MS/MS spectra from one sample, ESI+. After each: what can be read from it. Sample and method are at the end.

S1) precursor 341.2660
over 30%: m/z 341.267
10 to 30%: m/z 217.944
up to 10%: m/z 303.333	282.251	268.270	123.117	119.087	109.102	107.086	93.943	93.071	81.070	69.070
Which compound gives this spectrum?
C18H38NaO4+; most likely C18H38O4 as [M+Na]+. No structure assigned. Another ion of the same compound would help confirm this. Observed at 6.8 min.
Annotated peaks: 341.267: C18H38NaO4+ precursor; 123.117: C9H15+; 119.087: C9H11+; 109.102: C8H13+; 107.086: C8H11+; 93.071: C7H9+; 81.070: C6H9+; 69.070: C5H9+

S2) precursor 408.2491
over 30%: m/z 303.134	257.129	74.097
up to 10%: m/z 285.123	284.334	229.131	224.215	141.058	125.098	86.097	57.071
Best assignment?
Ion formula probably C21H34N3O5+. Another ion of the same compound would help confirm this. Observed at 6.7 min.
Annotated peaks: 86.097: C5H12N+; 74.097: C4H12N+; 57.071: C4H9+

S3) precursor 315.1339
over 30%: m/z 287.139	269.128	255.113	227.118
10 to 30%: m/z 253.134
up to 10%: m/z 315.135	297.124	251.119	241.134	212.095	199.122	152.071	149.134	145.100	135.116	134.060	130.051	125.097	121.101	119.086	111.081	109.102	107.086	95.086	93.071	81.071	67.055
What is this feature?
C17H19N2O4+; most likely C17H18N2O4 as [M+H]+. No structure assigned. Observed at 6.7 min.
Possible structures for C17H18N2O4 [M+H]+ (probability): C=CC1=C(C)C(=O)NC1=Cc1[nH]c(C=O)c(CCC(=O)O)c1C, p=0.24; C=CC1=C(C)C(=Cc2[nH]c(C=O)c(CCC(=O)O)c2C)NC1=O, p=0.06; something else, p=0.70
Annotated peaks: 315.135: C17H19N2O4+ precursor; 297.124: C17H17N2O3+; 287.139: C16H19N2O3+; 255.113: C15H15N2O2+; 253.134: C16H17N2O+; 251.119: C16H15N2O+; 241.134: C15H17N2O+; 227.118: C14H15N2O+; 152.071: C8H10NO2+; 135.116: C10H15+; 134.060: C8H8NO+; 130.051: C5H8NO3+; 125.097: C8H13O+; 121.101: C9H13+; 119.086: C9H11+; 111.081: C7H11O+; 109.102: C8H13+; 107.086: C8H11+; 95.086: C7H11+; 93.071: C7H9+; 81.071: C6H9+; 67.055: C5H7+

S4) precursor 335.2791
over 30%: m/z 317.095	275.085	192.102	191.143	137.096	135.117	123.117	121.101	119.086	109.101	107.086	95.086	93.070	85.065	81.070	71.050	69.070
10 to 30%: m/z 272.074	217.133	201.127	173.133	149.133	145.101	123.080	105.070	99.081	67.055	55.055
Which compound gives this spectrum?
Ion formula probably C18H39O5+. This spectrum alone may not be enough to confirm it. Observed at 6.6 min.
Possible structures for C18H38O5 [M+H]+ (probability): 2-[2-[2-(2-decoxyethoxy)ethoxy]ethoxy]ethanol, CCCCCCCCCCOCCOCCOCCOCCO, p=0.14; something else, p=0.86
Annotated peaks: 173.133: C13H17+; 149.133: C11H17+; 145.101: C11H13+; 137.096: C9H13O+; 135.117: C10H15+; 123.117: C9H15+; 123.080: C8H11O+; 121.101: C9H13+; 119.086: C9H11+; 109.101: C8H13+; 107.086: C8H11+; 105.070: C8H9+; 99.081: C6H11O+; 95.086: C7H11+; 93.070: C7H9+; 85.065: C5H9O+; 81.070: C6H9+; 71.050: C4H7O+; 69.070: C5H9+; 67.055: C5H7+; 55.055: C4H7+

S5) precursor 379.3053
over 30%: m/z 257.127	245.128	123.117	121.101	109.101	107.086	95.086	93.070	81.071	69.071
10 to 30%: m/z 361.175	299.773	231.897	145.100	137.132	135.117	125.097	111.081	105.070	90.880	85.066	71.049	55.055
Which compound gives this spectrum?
Ion formula probably C20H43O6+. This spectrum alone may not be enough to confirm it. Observed at 6.9 min.
Possible structures for C20H42O6 [M+H]+ (probability): 2-[2-[2-[2-(2-decoxyethoxy)ethoxy]ethoxy]ethoxy]ethanol, CCCCCCCCCCOCCOCCOCCOCCOCCO, p=0.27; something else, p=0.73
Annotated peaks: 137.132: C10H17+; 135.117: C10H15+; 125.097: C8H13O+; 123.117: C9H15+; 111.081: C7H11O+; 109.101: C8H13+; 107.086: C8H11+; 105.070: C8H9+; 95.086: C7H11+; 93.070: C7H9+; 85.066: C5H9O+; 81.071: C6H9+; 71.049: C4H7O+; 69.071: C5H9+; 55.055: C4H7+

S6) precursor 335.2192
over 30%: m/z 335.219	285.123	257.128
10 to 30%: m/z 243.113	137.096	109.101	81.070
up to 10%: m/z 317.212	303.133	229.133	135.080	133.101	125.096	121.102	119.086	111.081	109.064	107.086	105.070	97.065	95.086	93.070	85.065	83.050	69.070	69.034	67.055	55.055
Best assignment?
Ion formula probably C18H32NaO4+. Another ion of the same compound would help confirm this. Observed at 6.9 min.
Annotated peaks: 335.219: C18H32NaO4+ precursor; 137.096: C9H13O+; 135.080: C9H11O+; 133.101: C10H13+; 125.096: C8H13O+; 121.102: C9H13+; 119.086: C9H11+; 111.081: C7H11O+; 109.101: C8H13+; 109.064: C7H9O+; 107.086: C8H11+; 105.070: C8H9+; 97.065: C6H9O+; 95.086: C7H11+; 93.070: C7H9+; 85.065: C5H9O+; 83.050: C5H7O+; 81.070: C6H9+; 69.070: C5H9+; 69.034: C4H5O+; 67.055: C5H7+; 55.055: C4H7+

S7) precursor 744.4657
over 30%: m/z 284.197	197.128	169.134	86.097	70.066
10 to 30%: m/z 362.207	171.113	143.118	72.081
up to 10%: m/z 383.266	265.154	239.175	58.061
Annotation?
Low-mass fragments fit 169.134 C9H17N2O+, 86.097 C5H12N+, 72.081 C4H10N+, 70.066 C4H8N+. Commonly read as 86.097 (leucine or isoleucine immonium), 70.066 (proline immonium), though other structures fit. Observed at 6.9 min.

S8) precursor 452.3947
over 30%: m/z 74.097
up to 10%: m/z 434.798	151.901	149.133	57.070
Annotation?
Low-mass fragments fit 149.133 C11H17+, 74.097 C4H12N+, 57.070 C4H9+. Observed at 6.6 min.

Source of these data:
Source: Fischerella muscicola PCC 7414
Mass spectrometer: Q Exactive HF
This injection: material: culture supernatant; setting: shaking flask culture; extract: solid phase extraction
Dataset: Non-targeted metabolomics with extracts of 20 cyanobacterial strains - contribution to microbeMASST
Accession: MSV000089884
